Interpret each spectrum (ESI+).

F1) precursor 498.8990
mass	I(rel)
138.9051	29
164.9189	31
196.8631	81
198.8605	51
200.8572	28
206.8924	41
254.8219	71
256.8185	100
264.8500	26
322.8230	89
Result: Likely inorganic or metal-containing ion. Retention 0.6 min.

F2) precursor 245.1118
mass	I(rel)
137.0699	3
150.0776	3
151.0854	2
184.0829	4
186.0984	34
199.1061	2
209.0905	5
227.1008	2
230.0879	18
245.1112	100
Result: Likely Palythine, COC1=C(NCC(=O)O)CC(O)(CO)CC1=N (C10H16N2O5, [M+H]+). Retention 0.7 min.
Structure candidates for C10H16N2O5 [M+H]+, most likely first: 79% Palythine, COC1=C(NCC(=O)O)CC(O)(CO)CC1=N | 21% not listed

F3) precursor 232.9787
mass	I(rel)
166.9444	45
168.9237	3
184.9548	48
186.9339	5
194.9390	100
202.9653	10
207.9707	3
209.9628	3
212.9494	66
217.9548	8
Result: Likely inorganic or metal-containing ion. Retention 0.4 min.

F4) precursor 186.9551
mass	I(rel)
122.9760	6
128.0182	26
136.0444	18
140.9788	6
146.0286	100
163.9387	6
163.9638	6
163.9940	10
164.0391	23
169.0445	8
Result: Likely inorganic or metal-containing ion. A better scan would help confirm this. Retention 0.5 min.

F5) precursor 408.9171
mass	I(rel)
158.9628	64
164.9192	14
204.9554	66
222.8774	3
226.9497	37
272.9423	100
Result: Likely inorganic or metal-containing ion. Retention 0.6 min.

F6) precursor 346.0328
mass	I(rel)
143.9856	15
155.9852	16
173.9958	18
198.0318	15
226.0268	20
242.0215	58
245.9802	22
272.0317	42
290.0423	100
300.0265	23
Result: Probably not a sample metabolite as such: iron adduct ion, FeC12H18O8+. Retention 0.3 min.

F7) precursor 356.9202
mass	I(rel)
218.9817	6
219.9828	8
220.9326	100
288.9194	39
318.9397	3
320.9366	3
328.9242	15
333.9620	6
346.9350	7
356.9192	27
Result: Likely inorganic or metal-containing ion. Retention 0.6 min.

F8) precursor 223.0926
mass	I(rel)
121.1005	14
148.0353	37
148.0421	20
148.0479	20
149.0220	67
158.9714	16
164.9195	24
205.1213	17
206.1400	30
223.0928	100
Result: Ion formula C10H16NaO4+; adduct and structure open. Another ion of the same compound would help confirm this. Retention 0.8 min.

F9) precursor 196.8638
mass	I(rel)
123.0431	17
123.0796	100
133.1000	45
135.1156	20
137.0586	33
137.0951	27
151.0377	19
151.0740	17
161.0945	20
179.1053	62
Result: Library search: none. Formula: undetermined. Retention 0.6 min.

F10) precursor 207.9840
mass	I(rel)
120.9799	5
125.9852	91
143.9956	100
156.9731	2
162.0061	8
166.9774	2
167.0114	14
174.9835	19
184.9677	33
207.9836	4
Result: Probably not a sample metabolite as such: calcium adduct ion, CaC6H6N3OS+. Retention 0.5 min.

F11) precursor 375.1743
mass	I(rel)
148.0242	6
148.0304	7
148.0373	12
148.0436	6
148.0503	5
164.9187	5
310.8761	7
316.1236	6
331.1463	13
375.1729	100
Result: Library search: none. Formula: undetermined. Retention 0.8 min.

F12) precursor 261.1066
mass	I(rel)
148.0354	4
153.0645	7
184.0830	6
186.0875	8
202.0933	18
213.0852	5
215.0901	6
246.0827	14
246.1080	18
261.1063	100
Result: Peaks explained: 213.0852 C9H13N2O4+, 153.0645 C7H9N2O2+. Likely formula C10H16N2O6 ([M+H]+, ion C10H17N2O6+). Likely class: Carboxylic acids and derivatives. Retention 0.7 min.

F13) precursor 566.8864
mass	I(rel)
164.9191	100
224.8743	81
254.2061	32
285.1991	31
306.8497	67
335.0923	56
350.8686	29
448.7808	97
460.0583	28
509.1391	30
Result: Likely inorganic or metal-containing ion. A better scan would help confirm this. Retention 0.6 min.

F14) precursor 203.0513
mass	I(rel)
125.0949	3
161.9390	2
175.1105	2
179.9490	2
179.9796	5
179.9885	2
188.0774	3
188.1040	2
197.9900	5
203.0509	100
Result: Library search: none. Formula: undetermined. Retention 0.6 min.

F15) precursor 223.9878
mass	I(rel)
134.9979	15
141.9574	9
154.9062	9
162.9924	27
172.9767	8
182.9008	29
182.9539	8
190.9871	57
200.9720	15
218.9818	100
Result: Likely inorganic or metal-containing ion. Retention 0.6 min.

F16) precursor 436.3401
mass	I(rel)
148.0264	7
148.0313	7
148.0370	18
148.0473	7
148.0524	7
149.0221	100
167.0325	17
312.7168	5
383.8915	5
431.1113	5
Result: Tentative composition C26H46NO4+. A better scan would help confirm this. Retention 0.3 min.

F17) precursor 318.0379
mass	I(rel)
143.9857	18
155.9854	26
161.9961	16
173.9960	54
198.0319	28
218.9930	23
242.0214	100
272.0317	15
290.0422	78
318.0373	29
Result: Probably not a sample metabolite as such: iron adduct ion, FeC11H18O7+. Retention 0.4 min.

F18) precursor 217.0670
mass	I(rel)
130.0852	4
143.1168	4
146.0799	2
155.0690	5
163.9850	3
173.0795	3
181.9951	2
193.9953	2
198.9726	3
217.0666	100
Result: Tentative composition C7H14NaO6+. This spectrum alone may not be enough to confirm it. Retention 0.7 min.

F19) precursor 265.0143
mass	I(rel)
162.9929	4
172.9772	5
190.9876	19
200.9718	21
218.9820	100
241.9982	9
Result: Likely metal adduct ion. Retention 0.6 min.

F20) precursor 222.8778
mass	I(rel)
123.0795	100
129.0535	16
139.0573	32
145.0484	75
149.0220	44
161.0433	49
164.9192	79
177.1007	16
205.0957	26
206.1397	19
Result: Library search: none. Formula: undetermined. Retention 0.7 min.

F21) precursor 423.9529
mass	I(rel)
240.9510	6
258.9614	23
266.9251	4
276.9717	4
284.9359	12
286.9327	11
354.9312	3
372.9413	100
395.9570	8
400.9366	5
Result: Likely inorganic or metal-containing ion. Retention 0.6 min.

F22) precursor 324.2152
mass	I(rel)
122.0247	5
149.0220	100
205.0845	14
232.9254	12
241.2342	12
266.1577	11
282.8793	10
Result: Tentative composition C18H30NO4+. Retention 0.3 min.

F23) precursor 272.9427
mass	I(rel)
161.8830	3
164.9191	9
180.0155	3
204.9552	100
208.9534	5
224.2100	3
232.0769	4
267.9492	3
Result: Likely inorganic or metal-containing ion. Retention 0.6 min.

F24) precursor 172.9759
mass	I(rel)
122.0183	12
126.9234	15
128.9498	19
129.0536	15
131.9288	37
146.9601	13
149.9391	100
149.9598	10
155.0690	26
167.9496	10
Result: Likely inorganic or metal-containing ion. Retention 0.8 min.

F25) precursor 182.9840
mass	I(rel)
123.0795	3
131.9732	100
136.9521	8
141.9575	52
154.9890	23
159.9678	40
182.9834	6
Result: Likely inorganic or metal-containing ion. Retention 0.4 min.

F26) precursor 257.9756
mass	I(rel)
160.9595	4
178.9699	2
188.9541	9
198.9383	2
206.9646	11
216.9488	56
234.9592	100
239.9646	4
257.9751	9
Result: Likely inorganic or metal-containing ion. Retention 0.6 min.

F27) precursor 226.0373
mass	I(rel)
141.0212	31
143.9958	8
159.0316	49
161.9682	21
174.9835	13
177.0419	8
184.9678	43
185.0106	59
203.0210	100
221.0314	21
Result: Likely metal adduct ion. Retention 0.5 min.

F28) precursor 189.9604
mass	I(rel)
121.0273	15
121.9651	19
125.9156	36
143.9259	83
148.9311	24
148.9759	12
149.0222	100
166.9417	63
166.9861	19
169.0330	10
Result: Likely inorganic or metal-containing ion. Retention 0.5 min.

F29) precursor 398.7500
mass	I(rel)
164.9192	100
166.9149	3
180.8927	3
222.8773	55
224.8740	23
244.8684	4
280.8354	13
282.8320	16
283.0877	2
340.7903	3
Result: Likely inorganic or metal-containing ion. Retention 0.6 min.

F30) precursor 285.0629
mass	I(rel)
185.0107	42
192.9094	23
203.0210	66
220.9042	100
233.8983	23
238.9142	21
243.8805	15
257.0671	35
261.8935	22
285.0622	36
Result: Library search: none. Formula: undetermined. Neutral losses: CO to 257.0671. Retention 0.5 min.

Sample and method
Listed for the study as a whole: Synechococcus, environmental samples
MS platform: Orbitrap Fusion
Preparation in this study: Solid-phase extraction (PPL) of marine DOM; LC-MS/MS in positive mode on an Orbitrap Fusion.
Material: marine DOM (PPL extract)
Method: positive mode MS2, Orbitrap Fusion
Dataset: DOM Interlab-LCMS 2021 - lab20
Repository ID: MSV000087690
